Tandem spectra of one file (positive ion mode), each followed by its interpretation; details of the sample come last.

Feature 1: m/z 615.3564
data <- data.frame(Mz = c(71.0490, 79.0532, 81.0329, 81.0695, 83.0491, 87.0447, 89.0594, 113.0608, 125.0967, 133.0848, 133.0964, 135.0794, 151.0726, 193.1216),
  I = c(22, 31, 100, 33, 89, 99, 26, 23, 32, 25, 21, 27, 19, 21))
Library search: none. No confident formula. tR 9.8 min.

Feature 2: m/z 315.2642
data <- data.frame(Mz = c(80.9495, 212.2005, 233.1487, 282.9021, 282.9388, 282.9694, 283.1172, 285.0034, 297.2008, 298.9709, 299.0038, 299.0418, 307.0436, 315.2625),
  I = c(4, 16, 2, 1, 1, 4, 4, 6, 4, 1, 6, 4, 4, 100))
Ion formula probably C20H36NaO+. Another ion of the same compound would help confirm this. tR 13.5 min.

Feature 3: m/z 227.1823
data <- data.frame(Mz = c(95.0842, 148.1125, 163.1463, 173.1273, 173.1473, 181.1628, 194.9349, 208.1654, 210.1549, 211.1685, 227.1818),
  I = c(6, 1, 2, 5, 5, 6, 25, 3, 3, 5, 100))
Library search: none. No confident formula. Precursor loses NH3 to 210.1549. tR 13.2 min.

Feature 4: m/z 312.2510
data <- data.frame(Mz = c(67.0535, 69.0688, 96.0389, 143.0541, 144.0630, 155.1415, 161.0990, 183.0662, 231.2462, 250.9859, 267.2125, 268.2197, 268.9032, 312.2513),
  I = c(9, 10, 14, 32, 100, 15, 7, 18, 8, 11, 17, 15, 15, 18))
Ion formula probably C16H35NNaO3+. Another ion of the same compound would help confirm this. tR 14.0 min.
Fragment ions: 67.0535: C5H7+; 69.0688: C5H9+; 144.0630: C4H11NNaO3+; 155.1415: C10H19O+; 312.2513: precursor

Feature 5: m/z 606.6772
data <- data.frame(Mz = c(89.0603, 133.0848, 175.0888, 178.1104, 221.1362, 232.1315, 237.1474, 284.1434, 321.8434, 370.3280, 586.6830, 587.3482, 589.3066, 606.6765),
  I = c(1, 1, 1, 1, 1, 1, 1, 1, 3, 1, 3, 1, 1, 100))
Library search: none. No confident formula. tR 12.6 min.

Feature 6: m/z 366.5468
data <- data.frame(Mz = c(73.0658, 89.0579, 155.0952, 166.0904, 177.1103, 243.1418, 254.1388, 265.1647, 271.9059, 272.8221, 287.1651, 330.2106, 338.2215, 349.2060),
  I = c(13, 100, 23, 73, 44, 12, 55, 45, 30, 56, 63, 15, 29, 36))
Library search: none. No confident formula. tR 11.4 min.

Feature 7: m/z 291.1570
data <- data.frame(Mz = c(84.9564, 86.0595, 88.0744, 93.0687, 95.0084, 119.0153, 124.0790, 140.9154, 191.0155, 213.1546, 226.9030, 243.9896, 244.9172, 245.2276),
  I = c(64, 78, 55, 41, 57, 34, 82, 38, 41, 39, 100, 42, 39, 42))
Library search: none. No confident formula. tR 14.6 min.

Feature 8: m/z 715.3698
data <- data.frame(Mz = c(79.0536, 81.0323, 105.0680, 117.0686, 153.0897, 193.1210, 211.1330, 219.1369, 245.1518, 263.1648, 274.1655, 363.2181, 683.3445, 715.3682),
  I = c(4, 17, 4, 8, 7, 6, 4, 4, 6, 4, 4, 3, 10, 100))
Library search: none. No confident formula. Precursor loses CH4O to 683.3445. tR 10.3 min.

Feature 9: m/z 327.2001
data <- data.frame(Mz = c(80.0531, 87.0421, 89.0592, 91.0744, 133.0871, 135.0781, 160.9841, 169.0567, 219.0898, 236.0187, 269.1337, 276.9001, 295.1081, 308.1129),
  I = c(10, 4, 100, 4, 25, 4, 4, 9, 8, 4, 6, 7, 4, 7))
Tentatively heptaethylene glycol, OCCOCCOCCOCCOCCOCCOCCO (C14H30O8, [M+H]+). tR 9.7 min.
Candidates for C14H30O8 [M+H]+, with the chance of each: heptaethylene glycol, OCCOCCOCCOCCOCCOCCOCCO: 0.58; something else: 0.42
Fragment ions: 89.0592: C4H9O2+

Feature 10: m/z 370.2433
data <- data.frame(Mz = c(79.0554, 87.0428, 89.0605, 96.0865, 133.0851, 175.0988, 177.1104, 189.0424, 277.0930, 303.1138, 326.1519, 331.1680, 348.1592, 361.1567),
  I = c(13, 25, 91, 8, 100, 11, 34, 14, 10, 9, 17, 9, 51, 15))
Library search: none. No confident formula. tR 9.7 min.

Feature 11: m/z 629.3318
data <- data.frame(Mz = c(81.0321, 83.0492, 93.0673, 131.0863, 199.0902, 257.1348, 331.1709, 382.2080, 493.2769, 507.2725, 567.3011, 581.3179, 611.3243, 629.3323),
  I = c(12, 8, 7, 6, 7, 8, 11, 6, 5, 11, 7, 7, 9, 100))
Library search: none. No confident formula. tR 9.6 min.

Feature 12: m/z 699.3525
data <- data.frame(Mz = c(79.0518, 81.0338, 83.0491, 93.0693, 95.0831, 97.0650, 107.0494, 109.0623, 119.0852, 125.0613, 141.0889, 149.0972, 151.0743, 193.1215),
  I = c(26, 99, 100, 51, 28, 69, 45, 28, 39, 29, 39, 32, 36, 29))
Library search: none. No confident formula. tR 10.0 min.

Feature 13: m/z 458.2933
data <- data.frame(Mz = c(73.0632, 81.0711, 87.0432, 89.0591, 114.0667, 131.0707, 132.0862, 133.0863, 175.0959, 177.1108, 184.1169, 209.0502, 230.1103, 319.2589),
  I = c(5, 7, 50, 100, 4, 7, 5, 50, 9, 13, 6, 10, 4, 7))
Likely formula C20H40O10 ([M+NH4]+, ion C20H44NO10+). Likely class: Organooxygen compounds. tR 10.3 min.
Candidates, with the chance of each: 1,4,7,10,13,16,19,22,25,28-decaoxacyclotriacontane, C1COCCOCCOCCOCCOCCOCCOCCOCCOCCO1 as [M+NH4]+: 0.15; NCCOCCOCCOCCOCCOCCOCCOCCOCCOCCO as [M+H]+: 0.11; C=COCCOCCOCCOCCOCCOCCOCCOCCOCCO as [M+NH4]+ (in silico): 0.08; something else: 0.66
Fragment ions: 73.0632: C4H9O+; 87.0432: C4H7O2+; 89.0591: C4H9O2+; 131.0707: C6H11O3+; 133.0863: C6H13O3+; 175.0959: C8H15O4+; 177.1108: C8H17O4+

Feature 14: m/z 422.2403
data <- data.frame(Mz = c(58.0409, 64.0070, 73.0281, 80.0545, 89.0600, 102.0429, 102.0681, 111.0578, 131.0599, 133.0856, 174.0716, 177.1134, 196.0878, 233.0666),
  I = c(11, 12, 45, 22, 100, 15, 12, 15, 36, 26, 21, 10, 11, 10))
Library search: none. No confident formula. tR 12.5 min.

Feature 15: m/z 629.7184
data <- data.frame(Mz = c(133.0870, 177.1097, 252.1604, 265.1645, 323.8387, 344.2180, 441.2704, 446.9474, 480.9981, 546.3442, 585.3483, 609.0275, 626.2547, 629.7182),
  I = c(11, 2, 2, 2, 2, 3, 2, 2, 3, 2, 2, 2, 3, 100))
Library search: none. No confident formula. tR 12.8 min.

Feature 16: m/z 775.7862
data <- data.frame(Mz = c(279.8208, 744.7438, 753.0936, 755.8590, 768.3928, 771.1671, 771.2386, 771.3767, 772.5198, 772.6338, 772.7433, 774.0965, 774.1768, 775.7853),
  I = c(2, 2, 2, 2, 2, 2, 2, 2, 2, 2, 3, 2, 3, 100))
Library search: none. No confident formula. Precursor loses CH5N to 744.7438. tR 13.1 min.

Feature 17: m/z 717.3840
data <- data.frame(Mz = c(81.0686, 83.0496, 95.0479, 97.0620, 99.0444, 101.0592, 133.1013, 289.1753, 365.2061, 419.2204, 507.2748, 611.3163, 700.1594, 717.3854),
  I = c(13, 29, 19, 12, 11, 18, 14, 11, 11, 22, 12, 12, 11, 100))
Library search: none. Ranked ion formulas (unconfirmed): C40H53N4O8+ (91% of fragment height). tR 10.1 min.

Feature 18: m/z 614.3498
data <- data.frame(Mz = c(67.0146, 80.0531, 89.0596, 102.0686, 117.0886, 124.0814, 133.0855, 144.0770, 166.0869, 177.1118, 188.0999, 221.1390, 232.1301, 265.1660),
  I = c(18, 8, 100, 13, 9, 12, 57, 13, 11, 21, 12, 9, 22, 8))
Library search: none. No confident formula. tR 12.6 min.

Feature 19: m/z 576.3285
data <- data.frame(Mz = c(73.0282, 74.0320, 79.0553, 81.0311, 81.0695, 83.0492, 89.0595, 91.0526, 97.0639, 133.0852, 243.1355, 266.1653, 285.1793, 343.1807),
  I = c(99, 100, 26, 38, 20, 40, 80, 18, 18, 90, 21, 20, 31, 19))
Likely formula C25H50O14 ([M+H]+, ion C25H51O14+). What was isolated is the M+1 isotope of that ion. tR 9.7 min.

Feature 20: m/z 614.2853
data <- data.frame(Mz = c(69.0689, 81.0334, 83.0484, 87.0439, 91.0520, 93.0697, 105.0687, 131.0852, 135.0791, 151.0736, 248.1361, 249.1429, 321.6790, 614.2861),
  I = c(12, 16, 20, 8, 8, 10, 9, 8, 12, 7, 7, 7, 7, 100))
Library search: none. No confident formula. tR 9.7 min.

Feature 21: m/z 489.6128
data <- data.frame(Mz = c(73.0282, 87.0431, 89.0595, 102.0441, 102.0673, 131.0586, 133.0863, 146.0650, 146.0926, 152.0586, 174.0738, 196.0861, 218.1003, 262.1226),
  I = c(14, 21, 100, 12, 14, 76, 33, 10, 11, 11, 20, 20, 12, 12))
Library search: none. No confident formula. tR 12.1 min.

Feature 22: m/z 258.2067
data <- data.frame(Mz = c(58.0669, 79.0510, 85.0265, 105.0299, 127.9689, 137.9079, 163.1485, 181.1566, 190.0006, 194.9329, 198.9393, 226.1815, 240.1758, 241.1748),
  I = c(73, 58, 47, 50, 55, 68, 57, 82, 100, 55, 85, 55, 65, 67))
Ion formula C14H28NO3+; adduct and structure open. This scan alone may not settle the call. Much of the strong signal is not assigned to this ion. tR 14.5 min.

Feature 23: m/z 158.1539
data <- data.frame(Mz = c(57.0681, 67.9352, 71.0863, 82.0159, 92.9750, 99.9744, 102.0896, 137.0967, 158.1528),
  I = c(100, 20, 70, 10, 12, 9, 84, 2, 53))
Likely formula C9H19NO ([M+H]+, ion C9H20NO+). This scan alone may not settle the call. tR 13.8 min.
Fragment ions: 71.0863: C5H11+ (C4H9NO lost); 102.0896: C5H12NO+ (C4H8 lost); 158.1528: precursor

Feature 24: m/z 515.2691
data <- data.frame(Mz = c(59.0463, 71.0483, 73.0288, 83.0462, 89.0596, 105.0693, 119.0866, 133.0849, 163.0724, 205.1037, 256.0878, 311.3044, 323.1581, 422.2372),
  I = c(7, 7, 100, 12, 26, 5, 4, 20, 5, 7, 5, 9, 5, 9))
Ion formula probably C22H43O13+. This scan alone may not settle the call. tR 9.8 min.
Candidates for C22H42O13 [M+H]+, with the chance of each: O=C(O)CCOCCOCCOCCOCCOCCOCCOCCOCCOCCC(=O)O: 0.27; COC(=O)COCCOCCOCCOCCOCCOCCOCCOCCOCC(=O)OC: 0.06; COC(=O)COCCOCCOCCOCCOCCOCCOCCOCCOCCC(=O)O: 0.04; something else: 0.63
Fragment ions: 71.0483: C4H7O+; 73.0288: C3H5O2+; 89.0596: C4H9O2+; 105.0693: C8H9+; 133.0849: C6H13O3+

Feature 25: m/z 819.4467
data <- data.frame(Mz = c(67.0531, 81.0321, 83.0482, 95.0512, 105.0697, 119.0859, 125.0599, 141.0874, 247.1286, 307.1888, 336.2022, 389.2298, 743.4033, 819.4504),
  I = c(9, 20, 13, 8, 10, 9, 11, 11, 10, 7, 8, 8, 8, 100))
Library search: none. No confident formula. tR 10.3 min.

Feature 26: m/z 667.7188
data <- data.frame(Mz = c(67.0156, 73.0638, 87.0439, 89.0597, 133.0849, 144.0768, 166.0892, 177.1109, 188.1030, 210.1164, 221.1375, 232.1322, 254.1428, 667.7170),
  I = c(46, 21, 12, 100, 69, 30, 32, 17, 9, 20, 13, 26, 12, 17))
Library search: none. No confident formula. tR 12.8 min.

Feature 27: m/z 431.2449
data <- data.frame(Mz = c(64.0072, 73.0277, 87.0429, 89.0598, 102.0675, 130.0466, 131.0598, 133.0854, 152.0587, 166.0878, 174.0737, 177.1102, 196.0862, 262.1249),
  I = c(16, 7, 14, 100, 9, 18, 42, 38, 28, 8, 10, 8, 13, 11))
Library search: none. No confident formula. tR 11.8 min.

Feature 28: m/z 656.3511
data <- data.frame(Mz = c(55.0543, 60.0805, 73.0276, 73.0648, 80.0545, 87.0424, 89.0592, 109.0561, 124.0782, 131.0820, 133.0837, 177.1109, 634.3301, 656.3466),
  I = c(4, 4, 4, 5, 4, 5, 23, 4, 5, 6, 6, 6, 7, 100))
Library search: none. No confident formula. tR 11.7 min.

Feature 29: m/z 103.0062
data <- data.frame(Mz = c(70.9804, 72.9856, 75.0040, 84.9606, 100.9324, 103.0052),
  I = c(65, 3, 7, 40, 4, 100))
Likely inorganic or metal-containing ion. tR 14.1 min.

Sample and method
Organism or sample type: Mus musculus
MS platform: 6545 Q-TOF LC/MS
Sample: health: ARDS model; material: bronchoalveolar lavage fluid; latitude and longitude as deposited: 40.00 N, 83.02 W; treatment: LPS ARDS plus IL10 engineered EVs; extract: chloroform-methanol-water (1:3:1)
Project: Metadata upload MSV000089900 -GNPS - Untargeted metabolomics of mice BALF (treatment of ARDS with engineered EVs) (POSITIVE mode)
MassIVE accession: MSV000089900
